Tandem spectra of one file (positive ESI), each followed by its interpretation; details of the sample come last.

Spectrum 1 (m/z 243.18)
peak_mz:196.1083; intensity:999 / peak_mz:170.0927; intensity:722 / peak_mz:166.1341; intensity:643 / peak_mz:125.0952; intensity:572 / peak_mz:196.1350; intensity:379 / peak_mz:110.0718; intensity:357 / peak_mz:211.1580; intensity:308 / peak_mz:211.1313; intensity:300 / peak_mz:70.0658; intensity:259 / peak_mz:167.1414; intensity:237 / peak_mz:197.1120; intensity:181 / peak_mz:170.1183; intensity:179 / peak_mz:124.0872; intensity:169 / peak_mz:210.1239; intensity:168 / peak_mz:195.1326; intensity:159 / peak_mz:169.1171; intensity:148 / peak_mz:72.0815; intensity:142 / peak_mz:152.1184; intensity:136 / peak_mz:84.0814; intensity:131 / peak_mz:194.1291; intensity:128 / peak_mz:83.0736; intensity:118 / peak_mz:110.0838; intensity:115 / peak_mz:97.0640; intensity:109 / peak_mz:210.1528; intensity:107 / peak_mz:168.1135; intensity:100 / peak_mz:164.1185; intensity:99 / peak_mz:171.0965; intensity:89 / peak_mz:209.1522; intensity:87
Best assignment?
Fragments with one fitting formula: 170.0927 C7H12N3O2+, 166.1341 C9H16N3+, 152.1184 C8H14N3+, 124.0872 C6H10N3+, 72.0815 C4H10N+. RT 1.6 min.

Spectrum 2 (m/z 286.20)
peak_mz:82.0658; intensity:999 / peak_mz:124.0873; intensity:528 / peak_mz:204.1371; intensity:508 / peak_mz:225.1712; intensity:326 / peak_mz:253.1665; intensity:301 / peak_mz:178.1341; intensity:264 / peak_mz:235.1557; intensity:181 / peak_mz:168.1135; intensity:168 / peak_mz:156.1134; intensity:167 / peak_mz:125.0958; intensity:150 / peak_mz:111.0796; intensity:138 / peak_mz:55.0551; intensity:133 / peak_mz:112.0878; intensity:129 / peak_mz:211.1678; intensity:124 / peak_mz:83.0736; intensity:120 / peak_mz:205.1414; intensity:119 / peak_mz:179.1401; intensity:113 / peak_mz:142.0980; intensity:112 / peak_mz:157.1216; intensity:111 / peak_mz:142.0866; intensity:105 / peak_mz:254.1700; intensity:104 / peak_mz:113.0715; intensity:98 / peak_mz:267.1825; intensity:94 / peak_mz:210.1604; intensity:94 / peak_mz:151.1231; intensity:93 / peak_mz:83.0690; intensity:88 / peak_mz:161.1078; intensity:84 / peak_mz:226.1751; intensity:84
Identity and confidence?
Fragments with one fitting formula: 161.1078 C10H13N2+, 151.1231 C9H15N2+, 142.0866 C7H12NO2+, 82.0658 C5H8N+, 55.0551 C4H7+. RT 1.6 min.

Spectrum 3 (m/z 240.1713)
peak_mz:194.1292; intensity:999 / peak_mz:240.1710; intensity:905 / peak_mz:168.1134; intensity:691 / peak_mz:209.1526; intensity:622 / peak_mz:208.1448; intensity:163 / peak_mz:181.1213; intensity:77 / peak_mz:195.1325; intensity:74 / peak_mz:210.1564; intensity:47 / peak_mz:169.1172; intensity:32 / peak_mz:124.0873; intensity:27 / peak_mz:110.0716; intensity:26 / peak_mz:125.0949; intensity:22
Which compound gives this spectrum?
Fragments with one fitting formula: 168.1134 C8H14N3O+. RT 1.6 min.

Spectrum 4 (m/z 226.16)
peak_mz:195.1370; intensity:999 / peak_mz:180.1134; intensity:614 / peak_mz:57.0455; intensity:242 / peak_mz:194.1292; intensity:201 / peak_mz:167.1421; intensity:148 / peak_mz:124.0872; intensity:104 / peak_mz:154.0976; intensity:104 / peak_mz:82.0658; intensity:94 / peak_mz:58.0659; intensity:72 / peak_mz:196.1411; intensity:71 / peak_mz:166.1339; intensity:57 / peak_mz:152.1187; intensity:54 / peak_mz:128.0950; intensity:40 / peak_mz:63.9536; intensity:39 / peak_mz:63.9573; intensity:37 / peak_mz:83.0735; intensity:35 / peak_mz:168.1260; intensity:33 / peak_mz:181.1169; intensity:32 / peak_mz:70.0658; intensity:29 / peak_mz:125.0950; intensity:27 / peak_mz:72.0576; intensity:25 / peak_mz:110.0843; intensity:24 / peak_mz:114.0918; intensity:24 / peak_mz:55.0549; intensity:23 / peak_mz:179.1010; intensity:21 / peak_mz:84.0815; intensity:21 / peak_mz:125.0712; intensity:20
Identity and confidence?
Fragments with one fitting formula: 82.0658 C5H8N+. RT 1.6 min.

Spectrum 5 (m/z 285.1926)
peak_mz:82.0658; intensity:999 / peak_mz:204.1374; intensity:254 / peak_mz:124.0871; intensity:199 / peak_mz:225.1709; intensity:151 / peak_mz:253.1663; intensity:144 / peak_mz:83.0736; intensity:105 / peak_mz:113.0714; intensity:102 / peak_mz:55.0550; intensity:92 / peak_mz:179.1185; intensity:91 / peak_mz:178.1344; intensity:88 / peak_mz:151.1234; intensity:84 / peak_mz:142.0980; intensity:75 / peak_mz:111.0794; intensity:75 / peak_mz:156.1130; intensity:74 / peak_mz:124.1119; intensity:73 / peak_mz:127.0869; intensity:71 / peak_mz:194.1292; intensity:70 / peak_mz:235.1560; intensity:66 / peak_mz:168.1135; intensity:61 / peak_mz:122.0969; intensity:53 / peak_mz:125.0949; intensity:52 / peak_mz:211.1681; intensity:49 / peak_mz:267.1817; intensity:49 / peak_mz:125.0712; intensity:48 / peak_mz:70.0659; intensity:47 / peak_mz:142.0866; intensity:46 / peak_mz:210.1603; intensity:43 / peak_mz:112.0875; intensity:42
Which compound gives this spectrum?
Fragments with one fitting formula: 151.1234 C9H15N2+, 124.0871 C6H10N3+, 113.0714 C5H9N2O+, 82.0658 C5H8N+, 55.0550 C4H7+. RT 1.6 min.

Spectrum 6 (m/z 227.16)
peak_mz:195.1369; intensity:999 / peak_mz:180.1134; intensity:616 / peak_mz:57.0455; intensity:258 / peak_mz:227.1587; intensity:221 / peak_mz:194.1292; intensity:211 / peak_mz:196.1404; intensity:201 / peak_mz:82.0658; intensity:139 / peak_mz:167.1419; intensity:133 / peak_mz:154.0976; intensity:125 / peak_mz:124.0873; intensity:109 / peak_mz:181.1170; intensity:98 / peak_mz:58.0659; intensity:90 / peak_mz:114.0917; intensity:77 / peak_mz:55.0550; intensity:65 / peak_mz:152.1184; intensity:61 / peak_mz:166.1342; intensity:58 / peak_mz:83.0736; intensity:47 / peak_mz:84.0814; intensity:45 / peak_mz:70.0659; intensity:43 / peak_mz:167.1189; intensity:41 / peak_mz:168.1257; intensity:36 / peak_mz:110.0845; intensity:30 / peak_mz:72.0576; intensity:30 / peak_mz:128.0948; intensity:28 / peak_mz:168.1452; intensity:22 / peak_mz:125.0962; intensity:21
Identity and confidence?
Fragments with one fitting formula: 154.0976 C7H12N3O+, 82.0658 C5H8N+, 58.0659 C3H8N+, 57.0455 C2H5N2+, 55.0550 C4H7+. RT 1.6 min.

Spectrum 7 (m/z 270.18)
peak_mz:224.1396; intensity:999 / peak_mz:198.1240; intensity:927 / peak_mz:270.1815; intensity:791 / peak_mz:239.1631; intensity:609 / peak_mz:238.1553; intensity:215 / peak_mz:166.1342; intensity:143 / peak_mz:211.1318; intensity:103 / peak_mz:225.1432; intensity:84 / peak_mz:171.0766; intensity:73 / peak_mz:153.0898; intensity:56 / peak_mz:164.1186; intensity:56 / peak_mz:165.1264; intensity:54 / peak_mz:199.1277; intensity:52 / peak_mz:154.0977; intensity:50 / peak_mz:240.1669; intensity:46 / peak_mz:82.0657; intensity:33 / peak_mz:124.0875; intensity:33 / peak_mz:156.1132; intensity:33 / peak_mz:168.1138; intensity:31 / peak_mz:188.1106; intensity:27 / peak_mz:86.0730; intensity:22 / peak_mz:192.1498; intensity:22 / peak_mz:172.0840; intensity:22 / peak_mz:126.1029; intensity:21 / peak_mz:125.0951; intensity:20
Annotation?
Fragments with one fitting formula: 171.0766 C7H11N2O3+, 166.1342 C9H16N3+. RT 1.6 min.

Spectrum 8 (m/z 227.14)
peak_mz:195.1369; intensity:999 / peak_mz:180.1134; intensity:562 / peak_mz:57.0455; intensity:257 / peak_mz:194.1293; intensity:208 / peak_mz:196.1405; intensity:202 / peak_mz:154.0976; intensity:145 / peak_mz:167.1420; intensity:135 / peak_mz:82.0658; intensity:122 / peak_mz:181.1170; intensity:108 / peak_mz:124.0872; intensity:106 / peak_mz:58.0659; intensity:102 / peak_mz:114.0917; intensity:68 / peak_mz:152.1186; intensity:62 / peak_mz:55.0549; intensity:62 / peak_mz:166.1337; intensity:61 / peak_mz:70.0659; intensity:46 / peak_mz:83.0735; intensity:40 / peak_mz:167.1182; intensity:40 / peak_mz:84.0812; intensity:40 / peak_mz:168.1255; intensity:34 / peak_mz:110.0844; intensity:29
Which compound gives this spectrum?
Fragments with one fitting formula: 152.1186 C8H14N3+, 114.0917 C6H12NO+, 82.0658 C5H8N+, 58.0659 C3H8N+, 57.0455 C2H5N2+. RT 1.6 min.

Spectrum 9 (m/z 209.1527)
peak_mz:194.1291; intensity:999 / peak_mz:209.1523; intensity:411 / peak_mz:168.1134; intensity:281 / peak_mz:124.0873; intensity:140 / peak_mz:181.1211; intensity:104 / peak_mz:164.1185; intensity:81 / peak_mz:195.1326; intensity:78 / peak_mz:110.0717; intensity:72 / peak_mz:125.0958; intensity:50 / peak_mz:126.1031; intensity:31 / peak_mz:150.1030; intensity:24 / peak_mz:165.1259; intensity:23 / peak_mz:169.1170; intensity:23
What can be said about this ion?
Fragments with one fitting formula: 168.1134 C8H14N3O+, 164.1185 C9H14N3+, 124.0873 C6H10N3+. RT 1.6 min.

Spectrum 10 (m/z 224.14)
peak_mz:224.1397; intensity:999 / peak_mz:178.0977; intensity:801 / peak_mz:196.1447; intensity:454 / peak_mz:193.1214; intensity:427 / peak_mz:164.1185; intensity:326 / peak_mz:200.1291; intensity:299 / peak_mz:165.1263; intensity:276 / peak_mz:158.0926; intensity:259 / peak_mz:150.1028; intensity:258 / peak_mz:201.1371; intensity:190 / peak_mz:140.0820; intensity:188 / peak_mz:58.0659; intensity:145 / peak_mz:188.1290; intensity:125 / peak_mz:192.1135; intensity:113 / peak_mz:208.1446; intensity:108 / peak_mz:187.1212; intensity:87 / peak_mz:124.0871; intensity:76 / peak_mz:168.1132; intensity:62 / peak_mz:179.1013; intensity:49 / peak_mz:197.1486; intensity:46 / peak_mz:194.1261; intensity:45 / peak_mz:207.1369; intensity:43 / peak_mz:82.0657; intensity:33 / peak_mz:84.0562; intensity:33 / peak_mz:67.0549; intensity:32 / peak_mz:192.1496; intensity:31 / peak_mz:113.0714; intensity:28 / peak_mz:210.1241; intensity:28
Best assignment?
Fragments with one fitting formula: 164.1185 C9H14N3+, 158.0926 C6H12N3O2+, 150.1028 C8H12N3+, 140.0820 C6H10N3O+, 58.0659 C3H8N+. RT 1.6 min.

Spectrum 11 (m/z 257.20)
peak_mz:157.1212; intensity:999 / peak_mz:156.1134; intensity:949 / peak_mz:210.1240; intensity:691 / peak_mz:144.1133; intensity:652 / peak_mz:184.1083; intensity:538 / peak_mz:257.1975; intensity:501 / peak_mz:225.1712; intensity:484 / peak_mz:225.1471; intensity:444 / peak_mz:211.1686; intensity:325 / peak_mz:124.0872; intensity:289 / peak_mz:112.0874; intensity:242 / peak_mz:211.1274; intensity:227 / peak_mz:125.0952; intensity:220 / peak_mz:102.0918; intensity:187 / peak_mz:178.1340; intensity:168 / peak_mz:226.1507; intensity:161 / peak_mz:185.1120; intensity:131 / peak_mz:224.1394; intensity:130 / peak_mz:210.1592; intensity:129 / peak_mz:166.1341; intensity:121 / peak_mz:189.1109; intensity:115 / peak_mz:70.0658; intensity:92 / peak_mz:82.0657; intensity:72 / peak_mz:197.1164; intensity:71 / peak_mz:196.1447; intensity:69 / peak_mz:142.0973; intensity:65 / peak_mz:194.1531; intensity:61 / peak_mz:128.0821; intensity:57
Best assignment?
Fragments with one fitting formula: 82.0657 C5H8N+, 70.0658 C4H8N+. RT 1.6 min.

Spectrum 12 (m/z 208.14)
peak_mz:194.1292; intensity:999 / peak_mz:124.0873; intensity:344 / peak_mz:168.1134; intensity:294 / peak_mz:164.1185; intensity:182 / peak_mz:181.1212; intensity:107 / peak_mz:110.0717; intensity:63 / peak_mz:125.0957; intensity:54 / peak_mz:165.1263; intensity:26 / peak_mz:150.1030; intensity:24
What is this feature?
Unassigned. RT 1.6 min.

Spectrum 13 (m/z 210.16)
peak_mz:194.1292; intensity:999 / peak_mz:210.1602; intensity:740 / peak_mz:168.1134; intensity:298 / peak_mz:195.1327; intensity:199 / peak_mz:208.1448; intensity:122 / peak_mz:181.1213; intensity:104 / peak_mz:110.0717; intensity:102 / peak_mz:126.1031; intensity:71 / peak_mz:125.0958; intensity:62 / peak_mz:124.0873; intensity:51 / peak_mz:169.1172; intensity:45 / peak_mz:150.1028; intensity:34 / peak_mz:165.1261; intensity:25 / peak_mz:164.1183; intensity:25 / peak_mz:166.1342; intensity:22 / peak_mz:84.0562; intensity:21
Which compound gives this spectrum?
Fragments with one fitting formula: 168.1134 C8H14N3O+. RT 1.6 min.

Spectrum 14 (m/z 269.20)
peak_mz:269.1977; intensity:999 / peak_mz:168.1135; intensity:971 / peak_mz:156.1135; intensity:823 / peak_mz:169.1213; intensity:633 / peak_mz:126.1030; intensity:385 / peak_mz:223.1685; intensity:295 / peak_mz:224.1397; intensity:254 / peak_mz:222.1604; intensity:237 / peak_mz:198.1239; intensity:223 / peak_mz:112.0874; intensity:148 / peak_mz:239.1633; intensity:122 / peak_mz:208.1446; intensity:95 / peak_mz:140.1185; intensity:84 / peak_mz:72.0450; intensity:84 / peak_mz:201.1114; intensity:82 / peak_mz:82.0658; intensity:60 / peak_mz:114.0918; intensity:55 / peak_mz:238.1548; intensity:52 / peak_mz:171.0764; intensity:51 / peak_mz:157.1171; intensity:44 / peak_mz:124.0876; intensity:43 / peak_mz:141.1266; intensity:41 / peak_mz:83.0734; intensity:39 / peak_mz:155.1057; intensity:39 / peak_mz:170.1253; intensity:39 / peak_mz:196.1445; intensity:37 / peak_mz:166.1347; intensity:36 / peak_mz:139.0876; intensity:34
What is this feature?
Fragments with one fitting formula: 82.0658 C5H8N+. RT 1.6 min.

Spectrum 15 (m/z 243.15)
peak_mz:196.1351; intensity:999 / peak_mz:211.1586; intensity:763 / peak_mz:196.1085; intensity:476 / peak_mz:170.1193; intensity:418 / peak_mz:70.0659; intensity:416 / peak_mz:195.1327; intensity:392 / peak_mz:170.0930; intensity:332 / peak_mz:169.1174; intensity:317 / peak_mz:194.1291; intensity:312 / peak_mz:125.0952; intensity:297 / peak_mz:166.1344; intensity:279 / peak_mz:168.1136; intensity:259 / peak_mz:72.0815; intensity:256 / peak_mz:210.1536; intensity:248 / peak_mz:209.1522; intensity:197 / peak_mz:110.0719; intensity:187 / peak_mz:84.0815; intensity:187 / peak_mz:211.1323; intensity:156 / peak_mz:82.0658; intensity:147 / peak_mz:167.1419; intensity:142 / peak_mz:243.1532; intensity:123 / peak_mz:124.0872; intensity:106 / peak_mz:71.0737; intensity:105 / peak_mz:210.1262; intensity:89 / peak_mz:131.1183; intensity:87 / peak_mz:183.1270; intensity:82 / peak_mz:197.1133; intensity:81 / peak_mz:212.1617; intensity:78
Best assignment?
Fragments with one fitting formula: 84.0815 C5H10N+, 82.0658 C5H8N+, 72.0815 C4H10N+, 70.0659 C4H8N+. Often a marker: 84.0815 (lysine or pipecolate immonium), 70.0659 (proline immonium); isomers are possible. RT 1.6 min.

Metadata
Sample origin: Euphorbiaceae
Instrument: Q-Exactive Plus
Preparation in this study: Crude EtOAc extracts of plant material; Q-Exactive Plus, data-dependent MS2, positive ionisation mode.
Method: Q-Exactive Plus, ddMS2, positive mode
Material: plant crude extract
Setting: New Caledonia
Extract: ethyl acetate
Dataset: New Caledonian Euphorbiaceae part1
Keywords: euphorbiaceae, new-caledonia
